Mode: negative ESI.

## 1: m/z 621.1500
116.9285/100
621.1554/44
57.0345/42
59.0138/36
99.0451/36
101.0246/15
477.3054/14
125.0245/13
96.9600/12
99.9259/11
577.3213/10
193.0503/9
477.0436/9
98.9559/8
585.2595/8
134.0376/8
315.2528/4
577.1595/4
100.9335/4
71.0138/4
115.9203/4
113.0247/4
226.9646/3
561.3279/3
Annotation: Small ions: 125.0245 C6H5O3-, 101.0246 C4H5O3-, 99.0451 C5H7O2-, 59.0138 C2H3O2-, 57.0345 C3H5O-. Energy setting: 27.5.

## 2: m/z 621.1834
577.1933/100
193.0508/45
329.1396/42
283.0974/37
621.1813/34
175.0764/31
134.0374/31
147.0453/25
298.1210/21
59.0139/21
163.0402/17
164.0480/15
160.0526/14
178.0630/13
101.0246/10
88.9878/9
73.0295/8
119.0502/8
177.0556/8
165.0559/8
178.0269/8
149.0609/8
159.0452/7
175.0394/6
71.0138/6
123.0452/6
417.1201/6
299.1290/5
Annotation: Best ion formula, uncertain: C29H33O15-. Energy setting: 27.5.
Peak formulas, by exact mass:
621.1813 C29H33O15- (precursor)
577.1933 C28H33O13- loss of CO2
417.1201 C21H21O9-
329.1396 C19H21O5-
299.1290 C18H19O4-
298.1210 C18H18O4-•
283.0974 C17H15O4-
193.0508 C10H9O4-
178.0630 C10H10O3-•
177.0556 C10H9O3-
175.0764 C11H11O2-
175.0394 C10H7O3-
165.0559 C9H9O3-
164.0480 C9H8O3-•
163.0402 C9H7O3-
160.0526 C10H8O2-•
159.0452 C10H7O2-
149.0609 C9H9O2-
147.0453 C9H7O2-
134.0374 C8H6O2-•
123.0452 C7H7O2-
119.0502 C8H7O-
101.0246 C4H5O3-
88.9878 C2HO4-
73.0295 C3H5O2-
71.0138 C3H3O2-
59.0139 C2H3O2-

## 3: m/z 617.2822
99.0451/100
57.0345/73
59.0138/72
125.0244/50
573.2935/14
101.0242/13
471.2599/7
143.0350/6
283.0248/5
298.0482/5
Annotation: Likely formula C29H46O14 ([M-H]-, ion C29H45O14-). Energy setting: 27.5.
Peak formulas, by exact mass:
573.2935 C28H45O12- loss of CO2
471.2599 C24H39O9-
143.0350 C6H7O4-
125.0244 C6H5O3-
101.0242 C4H5O3-
99.0451 C5H7O2-
59.0138 C2H3O2-
57.0345 C3H5O-

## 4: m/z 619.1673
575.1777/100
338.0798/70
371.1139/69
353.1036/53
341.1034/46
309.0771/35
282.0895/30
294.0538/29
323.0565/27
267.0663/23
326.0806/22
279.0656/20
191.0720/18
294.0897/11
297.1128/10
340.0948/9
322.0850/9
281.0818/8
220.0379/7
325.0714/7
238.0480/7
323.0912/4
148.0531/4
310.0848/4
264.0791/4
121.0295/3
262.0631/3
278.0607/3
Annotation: Best ion formula, uncertain: C29H31O15-. Energy setting: 27.5.
Peak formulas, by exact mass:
575.1777 C28H31O13- loss of CO2
371.1139 C20H19O7-
353.1036 C20H17O6-
341.1034 C19H17O6-
338.0798 C19H14O6-•
326.0806 C18H14O6-•
325.0714 C18H13O6-
323.0565 C18H11O6-
309.0771 C18H13O5-
297.1128 C18H17O4-
294.0897 C18H14O4-•
294.0538 C17H10O5-•
282.0895 C17H14O4-•
281.0818 C17H13O4-
267.0663 C16H11O4-
191.0720 C11H11O3-

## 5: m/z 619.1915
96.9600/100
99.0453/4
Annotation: Ranked ion formulas (unconfirmed): C23H39O17S-, score 0.90. Energy setting: 27.5.

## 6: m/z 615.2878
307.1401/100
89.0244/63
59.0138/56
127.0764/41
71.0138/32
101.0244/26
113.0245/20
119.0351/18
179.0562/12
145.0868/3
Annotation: Best ion formula, uncertain: C26H47O16-. Energy setting: 27.5.
Peak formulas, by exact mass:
307.1401 C13H23O8-
179.0562 C6H11O6-
127.0764 C7H11O2-
119.0351 C4H7O4-
113.0245 C5H5O3-
101.0244 C4H5O3-
89.0244 C3H5O3-
71.0138 C3H3O2-
59.0138 C2H3O2-

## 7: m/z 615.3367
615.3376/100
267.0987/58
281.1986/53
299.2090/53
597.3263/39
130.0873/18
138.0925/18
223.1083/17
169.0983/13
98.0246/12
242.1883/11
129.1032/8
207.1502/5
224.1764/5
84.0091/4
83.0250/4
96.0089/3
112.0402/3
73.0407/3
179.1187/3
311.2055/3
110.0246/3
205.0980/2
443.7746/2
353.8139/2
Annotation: Mass differences fit H2O to 597.3263. Small ions: 169.0983 C8H13N2O2-, 138.0925 C8H12NO-, 130.0873 C6H12NO2-, 129.1032 C6H13N2O-, 112.0402 C5H6NO2-, 98.0246 C4H4NO2-, 96.0089 C4H2NO2-, 84.0091 C3H2NO2-, 83.0250 C3H3N2O-, 73.0407 C2H5N2O-. Energy setting: 27.5.

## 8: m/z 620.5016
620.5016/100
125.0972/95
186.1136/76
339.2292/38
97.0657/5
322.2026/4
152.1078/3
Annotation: Ranked ion formulas (unconfirmed): C36H66N3O5-, score 0.14. Small ions: 125.0972 C8H13O-, 97.0657 C6H9O-. Energy setting: 27.5.

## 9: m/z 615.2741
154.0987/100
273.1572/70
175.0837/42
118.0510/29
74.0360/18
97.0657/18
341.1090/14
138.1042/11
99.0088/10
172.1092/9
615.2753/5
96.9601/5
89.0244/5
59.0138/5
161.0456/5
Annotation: Ranked ion formulas (unconfirmed): C23H43N4O15-, score 0.54. Assuming C23H43N4O15-: fragments: 341.1090 C12H21O11-, 273.1572 C11H21N4O4-, 175.0837 C5H11N4O3-, 172.1092 C7H14N3O2-, 161.0456 C6H9O5-, 154.0987 C7H12N3O-, 138.1042 C7H12N3-, 118.0510 C4H8NO3-, 99.0088 C4H3O3-, 97.0657 C6H9O-, 89.0244 C3H5O3-, 59.0138 C2H3O2-. Energy setting: 27.5.

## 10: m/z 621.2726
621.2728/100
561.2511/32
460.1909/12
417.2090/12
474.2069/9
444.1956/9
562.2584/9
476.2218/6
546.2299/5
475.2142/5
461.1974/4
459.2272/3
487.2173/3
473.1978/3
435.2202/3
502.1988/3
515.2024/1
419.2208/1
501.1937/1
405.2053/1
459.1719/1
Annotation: Mass differences fit C2H4O2 to 561.2511, C6H10O4 to 475.2142. Energy setting: 27.5.

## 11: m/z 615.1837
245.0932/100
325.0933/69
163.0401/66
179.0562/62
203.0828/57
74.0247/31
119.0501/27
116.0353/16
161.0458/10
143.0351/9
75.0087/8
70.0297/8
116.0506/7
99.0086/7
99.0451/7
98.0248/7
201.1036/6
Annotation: Ranked ion formulas (unconfirmed): C29H31N2O13-, score 0.19. Small ions: 161.0458 C6H9O5-, 143.0351 C6H7O4-, 116.0506 C8H6N-, 116.0353 C4H6NO3-, 99.0451 C5H7O2-, 99.0086 C4H3O3-, 98.0248 C4H4NO2-, 75.0087 C2H3O3-, 74.0247 C2H4NO2-, 70.0297 C3H4NO-. Possible markers: 74.0247 (glycinate). Energy setting: 27.5.

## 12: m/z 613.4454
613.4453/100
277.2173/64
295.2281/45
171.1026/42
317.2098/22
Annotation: Ranked ion formulas (unconfirmed): C33H61N2O8-, score 0.09. Small ions: 171.1026 C9H15O3-. Energy setting: 27.5.

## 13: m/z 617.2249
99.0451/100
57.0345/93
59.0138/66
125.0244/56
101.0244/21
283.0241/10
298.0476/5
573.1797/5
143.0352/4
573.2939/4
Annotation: Best ion formula, uncertain: C31H37O13-. Energy setting: 27.5.
Peak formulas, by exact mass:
143.0352 C6H7O4-
125.0244 C6H5O3-
101.0244 C4H5O3-
99.0451 C5H7O2-
59.0138 C2H3O2-
57.0345 C3H5O-

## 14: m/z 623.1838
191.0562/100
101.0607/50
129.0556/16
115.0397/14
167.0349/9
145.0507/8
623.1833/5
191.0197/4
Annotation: Small ions: 145.0507 C6H9O4-, 129.0556 C6H9O3-, 101.0607 C5H9O2-. Energy setting: 27.5.

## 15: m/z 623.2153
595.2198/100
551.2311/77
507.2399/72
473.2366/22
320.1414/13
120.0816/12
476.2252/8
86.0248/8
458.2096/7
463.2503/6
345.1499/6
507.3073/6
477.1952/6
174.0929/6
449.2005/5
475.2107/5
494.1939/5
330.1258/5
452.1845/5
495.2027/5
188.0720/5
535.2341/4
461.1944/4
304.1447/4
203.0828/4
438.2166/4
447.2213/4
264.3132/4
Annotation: Small ions: 120.0816 C8H10N-, 86.0248 C3H4NO2-. Energy setting: 27.5.

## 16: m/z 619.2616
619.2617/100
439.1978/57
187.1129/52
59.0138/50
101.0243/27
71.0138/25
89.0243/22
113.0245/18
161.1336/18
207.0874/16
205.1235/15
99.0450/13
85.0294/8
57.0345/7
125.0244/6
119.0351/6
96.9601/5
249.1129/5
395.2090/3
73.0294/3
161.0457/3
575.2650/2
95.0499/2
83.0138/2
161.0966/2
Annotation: Likely formula C28H44O15 ([M-H]-, ion C28H43O15-). Energy setting: 27.5.
Peak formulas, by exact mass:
619.2617 C28H43O15- (precursor)
439.1978 C22H31O9-
395.2090 C21H31O7-
249.1129 C14H17O4-
207.0874 C8H15O6-
205.1235 C13H17O2-
187.1129 C13H15O-
161.1336 C12H17-
161.0457 C6H9O5-
125.0244 C6H5O3-
119.0351 C4H7O4-
113.0245 C5H5O3-
101.0243 C4H5O3-
99.0450 C5H7O2-
89.0243 C3H5O3-
85.0294 C4H5O2-
73.0294 C3H5O2-
71.0138 C3H3O2-
59.0138 C2H3O2-
57.0345 C3H5O-

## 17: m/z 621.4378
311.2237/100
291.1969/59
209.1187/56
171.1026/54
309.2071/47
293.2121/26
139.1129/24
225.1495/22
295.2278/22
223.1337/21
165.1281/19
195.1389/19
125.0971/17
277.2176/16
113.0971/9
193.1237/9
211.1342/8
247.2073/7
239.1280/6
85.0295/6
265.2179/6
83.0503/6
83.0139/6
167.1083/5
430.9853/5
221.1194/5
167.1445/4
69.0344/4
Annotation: Ranked ion formulas (unconfirmed): C36H61O8-, score 0.87; C37H57N4O4-, score 0.11. Top candidate: [M-H]- of C36H62O8. Assuming C36H61O8-: peaks explained: 311.2237 C18H31O4-, 309.2071 C18H29O4-, 295.2278 C18H31O3-, 293.2121 C18H29O3-, 291.1969 C18H27O3-, 277.2176 C18H29O2-, 265.2179 C17H29O2-, 247.2073 C17H27O-, 225.1495 C13H21O3-, 223.1337 C13H19O3-, 221.1194 C13H17O3-, 211.1342 C12H19O3-, 209.1187 C12H17O3-, 195.1389 C12H19O2-, 193.1237 C12H17O2-, 171.1026 C9H15O3-, 167.1445 C11H19O-, 167.1083 C10H15O2-, 165.1281 C11H17O-, 139.1129 C9H15O-, 125.0971 C8H13O-, 113.0971 C7H13O-, 85.0295 C4H5O2-, 83.0503 C5H7O-, 83.0139 C4H3O2-, 69.0344 C4H5O-. Energy setting: 27.5.

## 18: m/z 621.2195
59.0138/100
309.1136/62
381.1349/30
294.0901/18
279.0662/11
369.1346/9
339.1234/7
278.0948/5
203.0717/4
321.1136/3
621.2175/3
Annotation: Likely formula C29H36O12 ([M+HCOO]-, ion C30H37O14-). Energy setting: 27.5.
Peak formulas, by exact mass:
621.2175 C30H37O14- (precursor)
381.1349 C22H21O6-
369.1346 C21H21O6-
339.1234 C20H19O5-
309.1136 C19H17O4-
294.0901 C18H14O4-•
279.0662 C17H11O4-
59.0138 C2H3O2-

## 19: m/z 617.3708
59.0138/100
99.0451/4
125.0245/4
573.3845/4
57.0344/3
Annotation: Ranked ion formulas (unconfirmed): C32H57O9S-, score 0.28. Small ions: 59.0138 C2H3O2-. Energy setting: 27.5.

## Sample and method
Study organism: Astragalus membranaceus
Mass spectrometer: Q Exactive
Title: Reference metabolome of Astragalus membranaceus, several tissues, redundant spectra removed
